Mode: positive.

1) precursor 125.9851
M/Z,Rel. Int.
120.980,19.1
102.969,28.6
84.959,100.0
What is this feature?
Reads as calcium adduct ion (CaC3H4NO2+). Estimated probability 0.89. RT 5.0 min.

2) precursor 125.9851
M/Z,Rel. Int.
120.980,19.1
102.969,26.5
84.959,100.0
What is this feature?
Reads as calcium adduct ion (CaC3H4NO2+). Estimated probability 0.89. RT 4.9 min.

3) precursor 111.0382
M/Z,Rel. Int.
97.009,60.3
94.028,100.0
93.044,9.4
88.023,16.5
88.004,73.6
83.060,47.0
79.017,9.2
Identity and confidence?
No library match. Formula: undetermined. RT 5.0 min.

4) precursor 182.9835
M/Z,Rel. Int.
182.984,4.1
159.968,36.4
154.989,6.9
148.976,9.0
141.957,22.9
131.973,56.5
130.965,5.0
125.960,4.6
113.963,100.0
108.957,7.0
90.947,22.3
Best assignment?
Reads as iron adduct ion (FeC5H7N2O2+). Estimated probability 0.91. RT 4.9 min.

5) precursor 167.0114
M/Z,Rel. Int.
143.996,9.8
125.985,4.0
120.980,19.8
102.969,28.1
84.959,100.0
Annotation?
Likely inorganic or metal-containing ion. Estimated probability 0.80. RT 5.0 min.

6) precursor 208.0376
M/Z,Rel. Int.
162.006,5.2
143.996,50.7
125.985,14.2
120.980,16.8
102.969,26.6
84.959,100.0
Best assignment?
Reads as calcium adduct ion (CaC7H10N3O2+). Estimated probability 0.80. RT 4.9 min.

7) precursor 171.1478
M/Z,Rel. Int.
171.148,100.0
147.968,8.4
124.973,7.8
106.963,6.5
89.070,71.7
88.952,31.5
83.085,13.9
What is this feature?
Likely formula C9H18N2O ([M+H]+, ion C9H19N2O+). This scan alone may not settle the call. Estimated probability 0.85. RT 4.9 min.
Peak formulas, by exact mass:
  171.148 = C9H19N2O+ (precursor)
  89.070 = C3H9N2O+ loss of C6H10
  83.085 = C6H11+ loss of C3H8N2O
Ranked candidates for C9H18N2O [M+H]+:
  2-amino-N-cyclohexylpropanamide, CC(N)C(=O)NC1CCCCC1, p=0.11
  1-Cyclohexyl-3-ethylurea, CCNC(=O)NC1CCCCC1, p=0.05
  none of these, p=0.84

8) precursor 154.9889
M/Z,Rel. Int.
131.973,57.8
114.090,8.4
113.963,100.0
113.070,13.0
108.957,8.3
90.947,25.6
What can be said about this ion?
Likely inorganic or metal-containing ion. Estimated probability 0.80. RT 4.9 min.

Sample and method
Species: Homo sapiens
MS platform: Q Exactive
Material: tooth powder
Method: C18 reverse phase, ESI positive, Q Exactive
Extract: methanol-water (1:1)
Clinical group: no disease reported
Dataset: phase2 1000 teeth
Keywords: Teeth, Stains
